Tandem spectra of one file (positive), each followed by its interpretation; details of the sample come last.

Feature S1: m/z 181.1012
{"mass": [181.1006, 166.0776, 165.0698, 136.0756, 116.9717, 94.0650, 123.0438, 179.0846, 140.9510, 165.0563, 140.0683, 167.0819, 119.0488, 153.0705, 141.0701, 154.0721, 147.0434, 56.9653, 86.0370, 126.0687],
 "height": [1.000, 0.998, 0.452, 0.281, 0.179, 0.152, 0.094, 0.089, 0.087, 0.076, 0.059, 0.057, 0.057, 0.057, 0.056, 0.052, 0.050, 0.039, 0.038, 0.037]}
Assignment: Tentative composition C14H13+. This spectrum alone may not be enough to confirm it. Estimated probability 0.82. RT 122 s.
Peaks: 141.0701 C11H9+; 153.0705 C12H9+; 165.0698 C13H9+; 166.0776 C13H10+•; 181.1006 precursor

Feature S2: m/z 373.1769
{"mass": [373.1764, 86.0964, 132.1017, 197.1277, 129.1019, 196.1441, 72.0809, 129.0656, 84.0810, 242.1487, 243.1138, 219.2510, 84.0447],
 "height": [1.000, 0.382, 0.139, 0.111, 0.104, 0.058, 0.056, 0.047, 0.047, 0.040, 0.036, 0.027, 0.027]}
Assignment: Fragments with one fitting formula: 132.1017 C6H14NO2+, 129.1019 C6H13N2O+, 129.0656 C5H9N2O2+, 86.0964 C5H12N+, 84.0810 C5H10N+, 84.0447 C4H6NO+, 72.0809 C4H10N+. Commonly read as 86.0964 (leucine or isoleucine immonium), though other structures fit. No formula scored well. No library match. RT 154 s.

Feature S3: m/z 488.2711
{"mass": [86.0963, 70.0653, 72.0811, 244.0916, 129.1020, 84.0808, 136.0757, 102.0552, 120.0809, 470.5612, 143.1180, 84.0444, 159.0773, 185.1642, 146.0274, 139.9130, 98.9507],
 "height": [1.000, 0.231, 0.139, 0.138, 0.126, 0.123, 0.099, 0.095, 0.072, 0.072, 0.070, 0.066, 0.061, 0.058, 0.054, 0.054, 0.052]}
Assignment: Tentative composition C21H38N5O8+. Estimated probability 0.66. RT 166 s.
Peaks: 70.0653 C4H8N+; 72.0811 C4H10N+; 84.0444 C4H6NO+; 84.0808 C5H10N+; 86.0963 C5H12N+; 102.0552 C4H8NO2+; 120.0809 C8H10N+; 129.1020 C6H13N2O+; 136.0757 C8H10NO+; 143.1180 C7H15N2O+; 185.1642 C10H21N2O+; 244.0916 C9H14N3O5+

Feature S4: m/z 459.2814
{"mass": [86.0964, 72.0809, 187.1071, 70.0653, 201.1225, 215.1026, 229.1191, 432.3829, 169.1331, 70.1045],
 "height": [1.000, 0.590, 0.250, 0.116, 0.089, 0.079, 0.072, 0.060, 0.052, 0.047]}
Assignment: [M+H]+ of C21H38N4O7; a weak lead is CCC(C)C(N)C(=O)NC(CC(C)C)C(=O)NC(CC(=O)O)C(=O)NC(C(=O)O)C(C)C or something close to it. Class: Polypeptides. Estimated probability 0.52. RT 185 s.
Peaks: 70.0653 C4H8N+; 72.0809 C4H10N+; 86.0964 C5H12N+; 169.1331 C9H17N2O+; 187.1071 C8H15N2O3+; 201.1225 C9H17N2O3+; 215.1026 C9H15N2O4+

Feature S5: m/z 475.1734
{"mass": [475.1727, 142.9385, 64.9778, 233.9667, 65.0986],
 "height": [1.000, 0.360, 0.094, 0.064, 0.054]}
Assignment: Tentative composition C22H36O5PS2+. Estimated probability 0.55. RT 240 s.

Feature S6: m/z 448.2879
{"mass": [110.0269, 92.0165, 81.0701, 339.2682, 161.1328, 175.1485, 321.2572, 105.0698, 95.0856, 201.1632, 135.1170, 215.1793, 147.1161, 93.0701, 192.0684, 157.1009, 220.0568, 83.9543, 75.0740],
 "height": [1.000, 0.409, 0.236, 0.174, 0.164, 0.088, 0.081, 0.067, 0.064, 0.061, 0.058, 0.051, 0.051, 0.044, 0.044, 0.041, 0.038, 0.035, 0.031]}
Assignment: Tentative composition C26H42NO3S+. Estimated probability 0.51. RT 257 s.
Peaks: 81.0701 C6H9+; 92.0165 C2H6NOS+; 93.0701 C7H9+; 95.0856 C7H11+; 105.0698 C8H9+; 110.0269 C2H8NO2S+; 135.1170 C10H15+; 147.1161 C11H15+; 157.1009 C12H13+; 161.1328 C12H17+; 175.1485 C13H19+; 192.0684 C7H14NO3S+; 201.1632 C15H21+; 215.1793 C16H23+; 321.2572 C24H33+; 339.2682 C24H35O+

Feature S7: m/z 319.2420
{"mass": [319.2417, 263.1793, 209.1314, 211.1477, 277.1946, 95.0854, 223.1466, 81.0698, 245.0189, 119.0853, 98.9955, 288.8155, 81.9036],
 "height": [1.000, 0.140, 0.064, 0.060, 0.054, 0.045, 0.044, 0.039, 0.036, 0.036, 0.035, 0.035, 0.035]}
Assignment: Tentative composition C24H31+. A better scan would help confirm this. Estimated probability 0.73. RT 325 s.
Peaks: 81.0698 C6H9+; 95.0854 C7H11+; 119.0853 C9H11+; 209.1314 C16H17+; 211.1477 C16H19+; 263.1793 C20H23+; 277.1946 C21H25+; 319.2417 precursor

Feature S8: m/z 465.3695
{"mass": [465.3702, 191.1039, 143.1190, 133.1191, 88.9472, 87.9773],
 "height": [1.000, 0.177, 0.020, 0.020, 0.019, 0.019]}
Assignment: Tentative composition C30H50NaO2+. Estimated probability 0.84. RT 545 s.
Peaks: 191.1039 C10H16NaO2+; 465.3702 precursor

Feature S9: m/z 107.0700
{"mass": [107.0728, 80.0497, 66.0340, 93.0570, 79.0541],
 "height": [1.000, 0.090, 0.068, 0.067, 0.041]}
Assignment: Tentative composition C4H11O3+. RT 547 s.

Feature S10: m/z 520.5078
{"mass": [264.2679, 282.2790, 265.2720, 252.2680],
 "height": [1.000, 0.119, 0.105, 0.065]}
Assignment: Likely the lipid Cer 34:1;O2 (C34H67NO3, [M+H-H2O]+). Estimated probability 0.76. RT 625 s.
Peaks: 252.2680 C17H34N+; 264.2679 C18H34N+; 282.2790 C18H36NO+

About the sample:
Species: Rattus norvegicus
Instrument: Q Exactive
Sample: material: cecum; extract: 50% MeOH; method: C18 reverse phase, positive mode, Q Exactive; setting: site NY
Project: CMI - SEED - Cecum Metabolomics
